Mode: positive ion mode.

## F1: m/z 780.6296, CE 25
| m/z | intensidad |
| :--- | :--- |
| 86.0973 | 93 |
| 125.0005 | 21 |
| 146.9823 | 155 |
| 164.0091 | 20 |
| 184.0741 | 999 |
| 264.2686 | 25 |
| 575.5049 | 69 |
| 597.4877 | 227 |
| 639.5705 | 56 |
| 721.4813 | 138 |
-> Tentatively the lipid PC O-38:3 (C46H88NO7P, [M+H-H2O]+). Another ion of the same compound would help confirm this. Confidence 0.56. It comes off at 687 s.
Peaks:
  m/z 86.0973 C5H12N+
  m/z 184.0741 C5H15NO4P+

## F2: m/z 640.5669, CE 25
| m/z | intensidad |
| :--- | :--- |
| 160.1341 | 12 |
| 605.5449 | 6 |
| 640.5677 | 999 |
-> Probably Cer 40:3;O2, C40H75NO3, as [M+Na]+. Another ion of the same compound would help confirm this. Confidence 0.83. It comes off at 702 s.
Peaks:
  m/z 160.1341 C8H18NO2+
  m/z 640.5677 C40H75NNaO3+ precursor

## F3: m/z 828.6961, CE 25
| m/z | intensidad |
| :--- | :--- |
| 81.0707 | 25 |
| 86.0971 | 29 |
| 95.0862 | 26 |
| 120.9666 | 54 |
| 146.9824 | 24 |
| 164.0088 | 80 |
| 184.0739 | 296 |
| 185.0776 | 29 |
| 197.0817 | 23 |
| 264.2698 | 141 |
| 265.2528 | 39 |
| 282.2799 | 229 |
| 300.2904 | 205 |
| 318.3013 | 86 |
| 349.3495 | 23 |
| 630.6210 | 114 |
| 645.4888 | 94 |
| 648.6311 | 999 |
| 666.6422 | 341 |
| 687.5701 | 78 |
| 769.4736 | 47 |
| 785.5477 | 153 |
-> The ion is C48H94NO9+. It comes off at 736 s.

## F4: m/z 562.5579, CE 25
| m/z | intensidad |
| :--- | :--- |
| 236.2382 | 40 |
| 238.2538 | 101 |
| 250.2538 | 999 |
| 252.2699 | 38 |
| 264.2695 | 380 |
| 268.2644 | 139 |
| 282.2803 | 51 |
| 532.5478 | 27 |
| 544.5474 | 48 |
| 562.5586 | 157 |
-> The ion is C37H72NO2+. It comes off at 734 s.

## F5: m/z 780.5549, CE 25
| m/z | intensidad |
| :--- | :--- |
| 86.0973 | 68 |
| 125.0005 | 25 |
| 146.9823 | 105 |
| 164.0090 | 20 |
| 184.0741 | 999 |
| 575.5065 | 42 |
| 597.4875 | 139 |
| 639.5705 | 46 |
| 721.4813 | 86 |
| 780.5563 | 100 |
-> Tentative composition C42H80NNaO8P+. Class: Glycerophospholipids. Confidence 0.62. It comes off at 686 s.
Peaks:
  m/z 86.0973 C5H12N+
  m/z 146.9823 C2H5NaO4P+
  m/z 721.4813 C39H71NaO8P+ loss of C3H9N
  m/z 780.5563 C42H80NNaO8P+ precursor

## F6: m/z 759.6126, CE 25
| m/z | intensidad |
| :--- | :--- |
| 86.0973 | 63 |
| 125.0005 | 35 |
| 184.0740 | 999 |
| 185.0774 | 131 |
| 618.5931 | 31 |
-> Probably PE O-38:2, C43H84NO7P, as [M+H]+. What was isolated is the M+1 isotope of that ion. Confidence 0.89. The spectrum may be mixed. It comes off at 760 s.

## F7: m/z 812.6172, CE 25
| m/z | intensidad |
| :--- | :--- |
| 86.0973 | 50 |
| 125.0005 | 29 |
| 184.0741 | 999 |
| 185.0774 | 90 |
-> Likely formula C46H86NO8P ([M+H]+, ion C46H87NO8P+). Class: Glycerophospholipids. Confidence 0.89. The spectrum may be mixed. It comes off at 690 s.
Peaks:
  m/z 86.0973 C5H12N+
  m/z 184.0741 C5H15NO4P+

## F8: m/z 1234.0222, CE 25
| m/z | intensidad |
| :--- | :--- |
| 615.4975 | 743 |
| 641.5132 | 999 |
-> Tentative composition C78H137O10+. Another ion of the same compound would help confirm this. Much of the strong signal is not assigned to this ion. It comes off at 695 s.

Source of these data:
Instrument: Thermo Q Exactive Plus Orbitrap
Method: positive mode, reversed phase C18
Run type: pooled QC
This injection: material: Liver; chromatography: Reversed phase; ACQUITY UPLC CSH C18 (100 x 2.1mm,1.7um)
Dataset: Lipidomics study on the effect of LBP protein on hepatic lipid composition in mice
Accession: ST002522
